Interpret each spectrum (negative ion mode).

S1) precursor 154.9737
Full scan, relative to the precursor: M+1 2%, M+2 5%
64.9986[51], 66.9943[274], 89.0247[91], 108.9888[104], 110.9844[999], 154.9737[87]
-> Mass differences fit CO2 to 110.9844. RT 1.9 min. Collision energy 40.

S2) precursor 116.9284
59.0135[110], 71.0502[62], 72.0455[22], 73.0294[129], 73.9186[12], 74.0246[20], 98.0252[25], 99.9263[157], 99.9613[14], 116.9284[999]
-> Likely inorganic or metal-containing ion. This scan alone may not settle the call. RT 1.9 min. Collision energy 40.

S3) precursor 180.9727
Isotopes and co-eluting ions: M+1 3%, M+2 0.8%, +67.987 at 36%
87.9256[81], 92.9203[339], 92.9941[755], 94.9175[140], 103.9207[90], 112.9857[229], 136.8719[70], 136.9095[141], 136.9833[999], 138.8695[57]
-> Likely inorganic or metal-containing ion. RT 1.9 min. Collision energy 40.

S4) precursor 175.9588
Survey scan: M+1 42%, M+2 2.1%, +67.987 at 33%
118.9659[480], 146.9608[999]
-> Likely inorganic or metal-containing ion. RT 1.9 min. Collision energy 40.

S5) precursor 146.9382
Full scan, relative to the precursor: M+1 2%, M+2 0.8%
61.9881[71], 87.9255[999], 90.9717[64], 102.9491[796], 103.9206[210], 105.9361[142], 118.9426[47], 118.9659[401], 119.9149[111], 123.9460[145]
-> Likely inorganic or metal-containing ion. RT 1.9 min. Collision energy 40.

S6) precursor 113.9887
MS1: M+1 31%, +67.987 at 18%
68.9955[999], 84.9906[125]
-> [M-H]- of C2HF3O2, probably Trifluoroacetic acid, O=C(O)C(F)(F)F. What was isolated is the M+1 isotope of that ion. RT 1.9 min. Collision energy 40.

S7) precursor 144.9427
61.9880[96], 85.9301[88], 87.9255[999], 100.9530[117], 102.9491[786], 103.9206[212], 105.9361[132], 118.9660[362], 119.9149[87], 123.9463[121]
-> Likely inorganic or metal-containing ion. The spectrum may be mixed. RT 1.9 min. Collision energy 40.

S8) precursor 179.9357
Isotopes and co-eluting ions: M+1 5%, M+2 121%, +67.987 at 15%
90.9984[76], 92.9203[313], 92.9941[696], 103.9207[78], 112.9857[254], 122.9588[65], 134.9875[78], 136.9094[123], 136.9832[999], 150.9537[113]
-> Likely inorganic or metal-containing ion. RT 1.9 min. Collision energy 40.

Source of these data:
Source: Caenorhabditis elegans
Run details: method: negative mode; treatment: heat shock; fraction: 4.5-5 min; fractionation: fraction 4.5-5 min
Project: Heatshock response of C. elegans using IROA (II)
